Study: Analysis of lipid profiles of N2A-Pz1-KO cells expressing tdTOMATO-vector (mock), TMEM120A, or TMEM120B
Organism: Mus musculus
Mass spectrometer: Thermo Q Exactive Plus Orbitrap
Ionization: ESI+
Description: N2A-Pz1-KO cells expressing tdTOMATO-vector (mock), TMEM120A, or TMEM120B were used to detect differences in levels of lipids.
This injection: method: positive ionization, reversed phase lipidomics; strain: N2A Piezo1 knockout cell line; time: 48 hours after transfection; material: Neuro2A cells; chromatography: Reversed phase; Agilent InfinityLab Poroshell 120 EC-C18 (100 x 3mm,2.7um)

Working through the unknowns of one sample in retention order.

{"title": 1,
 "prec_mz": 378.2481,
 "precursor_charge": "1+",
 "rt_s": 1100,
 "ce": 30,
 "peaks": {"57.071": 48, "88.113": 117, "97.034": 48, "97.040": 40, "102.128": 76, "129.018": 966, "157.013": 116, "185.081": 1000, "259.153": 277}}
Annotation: [M+NH4]+ of C18H32O7; probably Tributyl citrate, CCCCOC(=O)CC(O)(CC(=O)OCCCC)C(=O)OCCCC or a near isomer. Class: Carboxylic acids and derivatives.
Peaks: 57.071 C4H9+ | 129.018 C5H5O4+ | 157.013 C6H5O5+ | 185.081 C9H13O4+
Ranked candidates for C18H32O7 [M+NH4]+: Tributyl citrate, CCCCOC(=O)CC(O)(CC(=O)OCCCC)C(=O)OCCCC (0.40) | tris(2-methylpropyl) 2-hydroxypropane-1,2,3-tricarboxylate, CC(C)COC(=O)CC(O)(CC(=O)OCC(C)C)C(=O)OCC(C)C (0.04) | other (0.56)

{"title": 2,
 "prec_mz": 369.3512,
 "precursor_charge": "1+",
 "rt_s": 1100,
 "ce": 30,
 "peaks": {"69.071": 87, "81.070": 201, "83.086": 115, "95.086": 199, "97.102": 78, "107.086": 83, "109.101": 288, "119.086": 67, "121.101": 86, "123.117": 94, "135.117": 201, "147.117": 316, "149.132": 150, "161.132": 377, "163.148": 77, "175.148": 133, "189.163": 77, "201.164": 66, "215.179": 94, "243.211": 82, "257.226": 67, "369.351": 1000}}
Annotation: [M+H-2H2O]+ of C27H48O2; a weak lead is 5-beta-cholestan-3-beta,6-beta-diol, CC(C)CCCC(C)C1CCC2C3CC(O)C4CC(O)CCC4(C)C3CCC12C or something close to it. Class: Steroids and steroid derivatives.
Peaks: 69.071 C5H9+ | 81.070 C6H9+ | 83.086 C6H11+ | 95.086 C7H11+ | 97.102 C7H13+ | 107.086 C8H11+ | 109.101 C8H13+ | 119.086 C9H11+ | 121.101 C9H13+ | 123.117 C9H15+ | 135.117 C10H15+ | 147.117 C11H15+ | 149.132 C11H17+ | 161.132 C12H17+ | 163.148 C12H19+ | 175.148 C13H19+ | 189.163 C14H21+ | 201.164 C15H21+ | 215.179 C16H23+ | 243.211 C18H27+ | 369.351 precursor
Ranked candidates: Cholesterol, CC(C)CCCC(C)C1CCC2C3CC=C4CC(O)CCC4(C)C3CCC12C as [M+H-H2O]+ (0.30) | 5-beta-cholestan-3-beta,6-beta-diol, CC(C)CCCC(C)C1CCC2C3CC(O)C4CC(O)CCC4(C)C3CCC12C as [M+H-2H2O]+ (0.05) | other (0.65)

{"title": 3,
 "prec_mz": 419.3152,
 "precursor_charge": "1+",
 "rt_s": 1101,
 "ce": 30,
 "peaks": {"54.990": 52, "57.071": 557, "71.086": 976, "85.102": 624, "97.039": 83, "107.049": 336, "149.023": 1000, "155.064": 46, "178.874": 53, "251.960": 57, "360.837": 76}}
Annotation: By mass alone: 107.049 C7H7O+, 85.102 C6H13+, 71.086 C5H11+. No confident formula. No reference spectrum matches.

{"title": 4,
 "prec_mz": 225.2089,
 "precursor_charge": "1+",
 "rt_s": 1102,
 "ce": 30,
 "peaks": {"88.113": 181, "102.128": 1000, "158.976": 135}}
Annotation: By mass alone: 102.128 C6H16N+, 88.113 C5H14N+. No confident formula. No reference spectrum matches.

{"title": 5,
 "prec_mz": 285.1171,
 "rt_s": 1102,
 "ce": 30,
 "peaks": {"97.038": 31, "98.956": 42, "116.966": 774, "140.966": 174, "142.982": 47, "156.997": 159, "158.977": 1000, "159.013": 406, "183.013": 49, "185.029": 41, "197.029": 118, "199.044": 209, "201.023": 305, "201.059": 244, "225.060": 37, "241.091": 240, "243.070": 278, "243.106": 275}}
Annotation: No confident formula. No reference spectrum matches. The spectrum may be mixed.

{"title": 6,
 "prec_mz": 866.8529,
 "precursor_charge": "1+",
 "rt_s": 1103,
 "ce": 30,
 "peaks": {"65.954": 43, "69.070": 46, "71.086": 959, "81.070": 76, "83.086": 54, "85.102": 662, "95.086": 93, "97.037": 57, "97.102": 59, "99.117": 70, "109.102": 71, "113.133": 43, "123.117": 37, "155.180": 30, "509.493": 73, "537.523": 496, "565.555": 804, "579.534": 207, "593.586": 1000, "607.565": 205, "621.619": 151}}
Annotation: Ion formula probably C55H112NO5+.

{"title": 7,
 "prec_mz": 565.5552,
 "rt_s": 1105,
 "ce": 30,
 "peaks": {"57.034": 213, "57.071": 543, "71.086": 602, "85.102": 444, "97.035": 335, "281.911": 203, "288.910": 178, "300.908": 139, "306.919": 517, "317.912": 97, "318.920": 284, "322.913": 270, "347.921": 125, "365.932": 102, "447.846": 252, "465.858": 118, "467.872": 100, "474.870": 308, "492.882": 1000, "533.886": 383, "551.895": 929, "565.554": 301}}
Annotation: Reads as inorganic or metal-containing ion. The spectrum may be mixed.

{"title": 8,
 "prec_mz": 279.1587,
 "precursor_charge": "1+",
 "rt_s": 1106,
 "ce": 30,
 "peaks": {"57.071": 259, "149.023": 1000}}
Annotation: Likely formula C16H22O4 ([M+H]+, ion C16H23O4+). Class: Benzene and substituted derivatives.
Peaks: 57.071 C4H9+ | 149.023 C8H5O3+
Ranked candidates for C16H22O4 [M+H]+: Dibutyl phthalate, CCCCOC(=O)c1ccccc1C(=O)OCCCC (0.30) | Diisobutyl phthalate, CC(C)COC(=O)c1ccccc1C(=O)OCC(C)C (0.11) | other (0.59)

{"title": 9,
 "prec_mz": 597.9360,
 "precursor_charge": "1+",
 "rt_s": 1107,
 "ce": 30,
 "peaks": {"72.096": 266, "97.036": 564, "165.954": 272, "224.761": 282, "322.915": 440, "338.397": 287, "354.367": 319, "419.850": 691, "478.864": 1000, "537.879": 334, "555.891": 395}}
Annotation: Reads as inorganic or metal-containing ion.

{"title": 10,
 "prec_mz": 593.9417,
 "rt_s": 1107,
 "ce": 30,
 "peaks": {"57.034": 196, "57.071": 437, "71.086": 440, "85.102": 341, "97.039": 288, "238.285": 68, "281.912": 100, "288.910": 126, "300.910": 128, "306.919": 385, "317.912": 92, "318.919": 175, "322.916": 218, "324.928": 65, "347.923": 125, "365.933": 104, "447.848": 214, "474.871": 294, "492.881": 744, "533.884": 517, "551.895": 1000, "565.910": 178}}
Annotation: Reads as inorganic or metal-containing ion.

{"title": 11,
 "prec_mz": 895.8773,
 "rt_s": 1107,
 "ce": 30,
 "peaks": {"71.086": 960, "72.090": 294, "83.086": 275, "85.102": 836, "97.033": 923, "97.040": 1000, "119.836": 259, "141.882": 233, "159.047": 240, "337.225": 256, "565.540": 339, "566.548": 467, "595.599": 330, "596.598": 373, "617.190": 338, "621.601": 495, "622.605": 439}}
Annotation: By mass alone: 85.102 C6H13+, 83.086 C6H11+, 71.086 C5H11+. No confident formula. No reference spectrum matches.

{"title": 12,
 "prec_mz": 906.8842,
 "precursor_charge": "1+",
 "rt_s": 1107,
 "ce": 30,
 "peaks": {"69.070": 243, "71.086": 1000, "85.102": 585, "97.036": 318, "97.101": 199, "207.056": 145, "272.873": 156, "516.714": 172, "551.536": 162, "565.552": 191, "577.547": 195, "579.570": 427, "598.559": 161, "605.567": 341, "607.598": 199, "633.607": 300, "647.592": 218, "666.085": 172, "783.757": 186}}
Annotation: By mass alone: 97.101 C7H13+, 85.102 C6H13+, 71.086 C5H11+, 69.070 C5H9+. No confident formula. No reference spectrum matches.

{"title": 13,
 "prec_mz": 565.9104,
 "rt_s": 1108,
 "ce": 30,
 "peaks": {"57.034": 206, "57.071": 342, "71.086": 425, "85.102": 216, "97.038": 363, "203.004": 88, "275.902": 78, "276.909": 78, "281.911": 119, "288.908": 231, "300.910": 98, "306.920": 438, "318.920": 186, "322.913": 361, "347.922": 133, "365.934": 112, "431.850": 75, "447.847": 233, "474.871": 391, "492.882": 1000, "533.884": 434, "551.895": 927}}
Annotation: Reads as inorganic or metal-containing ion.

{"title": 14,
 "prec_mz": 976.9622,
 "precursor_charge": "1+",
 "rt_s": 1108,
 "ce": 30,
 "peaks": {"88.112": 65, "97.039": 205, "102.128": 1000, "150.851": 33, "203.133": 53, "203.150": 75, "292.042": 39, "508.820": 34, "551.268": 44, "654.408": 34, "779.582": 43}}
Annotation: By mass alone: 102.128 C6H16N+, 88.112 C5H14N+. No confident formula. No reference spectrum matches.

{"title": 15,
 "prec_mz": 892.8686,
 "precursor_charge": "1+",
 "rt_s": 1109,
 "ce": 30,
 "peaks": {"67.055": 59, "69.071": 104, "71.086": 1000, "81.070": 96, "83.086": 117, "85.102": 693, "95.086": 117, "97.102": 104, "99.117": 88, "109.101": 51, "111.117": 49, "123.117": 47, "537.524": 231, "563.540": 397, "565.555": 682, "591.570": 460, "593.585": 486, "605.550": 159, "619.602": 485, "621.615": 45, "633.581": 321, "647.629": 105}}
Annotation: Ion formula probably C57H114NO5+.

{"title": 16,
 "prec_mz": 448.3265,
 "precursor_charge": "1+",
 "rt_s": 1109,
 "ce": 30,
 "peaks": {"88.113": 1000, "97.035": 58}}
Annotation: By mass alone: 88.113 C5H14N+. Tentative formulas, best first: C23H46NO7+, score 0.77. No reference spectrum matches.

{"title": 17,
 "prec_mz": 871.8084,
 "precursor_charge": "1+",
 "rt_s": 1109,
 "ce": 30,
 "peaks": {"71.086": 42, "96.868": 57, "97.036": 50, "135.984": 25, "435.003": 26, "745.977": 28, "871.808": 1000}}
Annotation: Ion formula probably C55H108NaO5+. Another ion of the same compound would help confirm this.

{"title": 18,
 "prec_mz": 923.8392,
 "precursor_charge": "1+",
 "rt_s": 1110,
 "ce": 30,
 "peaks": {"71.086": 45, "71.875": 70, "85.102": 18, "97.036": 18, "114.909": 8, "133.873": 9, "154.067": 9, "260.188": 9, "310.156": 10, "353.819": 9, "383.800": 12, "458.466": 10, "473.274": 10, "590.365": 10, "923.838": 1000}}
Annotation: Ion formula C59H112NaO5+; adduct and structure open. Another ion of the same compound would help confirm this.

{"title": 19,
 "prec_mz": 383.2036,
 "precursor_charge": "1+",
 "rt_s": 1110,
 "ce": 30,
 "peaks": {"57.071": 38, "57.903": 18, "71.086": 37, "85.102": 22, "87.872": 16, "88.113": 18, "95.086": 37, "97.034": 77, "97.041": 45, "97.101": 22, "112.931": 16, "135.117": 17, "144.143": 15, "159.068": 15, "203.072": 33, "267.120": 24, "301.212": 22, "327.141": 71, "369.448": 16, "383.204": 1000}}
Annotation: Ion formula probably C18H32NaO7+. A better scan would help confirm this.

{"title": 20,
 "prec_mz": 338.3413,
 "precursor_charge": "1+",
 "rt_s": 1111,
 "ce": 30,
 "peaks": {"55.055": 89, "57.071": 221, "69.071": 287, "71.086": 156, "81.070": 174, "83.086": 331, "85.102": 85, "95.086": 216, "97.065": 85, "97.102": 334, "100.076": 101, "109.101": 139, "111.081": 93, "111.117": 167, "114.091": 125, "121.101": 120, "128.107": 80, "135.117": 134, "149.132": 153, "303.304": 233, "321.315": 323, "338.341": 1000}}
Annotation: Likely the lipid FA 22:1 amide (C22H43NO, [M+H]+).
Peaks: 55.055 C4H7+ | 57.071 C4H9+ | 69.071 C5H9+ | 71.086 C5H11+ | 81.070 C6H9+ | 83.086 C6H11+ | 85.102 C6H13+ | 95.086 C7H11+ | 97.065 C6H9O+ | 97.102 C7H13+ | 100.076 C5H10NO+ | 109.101 C8H13+ | 111.081 C7H11O+ | 111.117 C8H15+ | 114.091 C6H12NO+ | 121.101 C9H13+ | 128.107 C7H14NO+ | 135.117 C10H15+ | 149.132 C11H17+ | 303.304 C22H39+ loss of H2O + NH3 | 338.341 precursor

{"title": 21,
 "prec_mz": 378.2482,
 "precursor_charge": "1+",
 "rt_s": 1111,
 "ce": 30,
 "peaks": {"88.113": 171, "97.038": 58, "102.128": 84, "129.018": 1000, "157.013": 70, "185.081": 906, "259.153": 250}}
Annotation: [M+NH4]+ of C18H32O7; probably Tributyl citrate, CCCCOC(=O)CC(O)(CC(=O)OCCCC)C(=O)OCCCC or a near isomer. Class: Carboxylic acids and derivatives.
Peaks: 129.018 C5H5O4+ | 157.013 C6H5O5+ | 185.081 C9H13O4+
Ranked candidates for C18H32O7 [M+NH4]+: Tributyl citrate, CCCCOC(=O)CC(O)(CC(=O)OCCCC)C(=O)OCCCC (0.40) | tris(2-methylpropyl) 2-hydroxypropane-1,2,3-tricarboxylate, CC(C)COC(=O)CC(O)(CC(=O)OCC(C)C)C(=O)OCC(C)C (0.04) | other (0.56)

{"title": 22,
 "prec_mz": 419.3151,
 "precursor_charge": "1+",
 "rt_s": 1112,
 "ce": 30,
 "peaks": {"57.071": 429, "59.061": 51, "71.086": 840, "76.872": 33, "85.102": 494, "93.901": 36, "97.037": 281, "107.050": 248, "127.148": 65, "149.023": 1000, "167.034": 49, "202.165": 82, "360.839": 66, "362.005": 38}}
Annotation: Likely formula C26H42O4 ([M+H]+, ion C26H43O4+). Class: Benzene and substituted derivatives.
Peaks: 57.071 C4H9+ | 71.086 C5H11+ | 85.102 C6H13+ | 107.050 C7H7O+ | 127.148 C9H19+ | 149.023 C8H5O3+ | 167.034 C8H7O4+
Ranked candidates for C26H42O4 [M+H]+: Diisononyl phthalate, CC(C)CCCCCCOC(=O)c1ccccc1C(=O)OCCCCCCC(C)C (0.30) | Bis(3,5,5-trimethylhexyl) phthalate, CC(CCOC(=O)c1ccccc1C(=O)OCCC(C)CC(C)(C)C)CC(C)(C)C (0.05) | bis(2,4-dimethylheptyl) benzene-1,2-dicarboxylate, CCCC(C)CC(C)COC(=O)c1ccccc1C(=O)OCC(C)CC(C)CCC (0.03) | other (0.62)
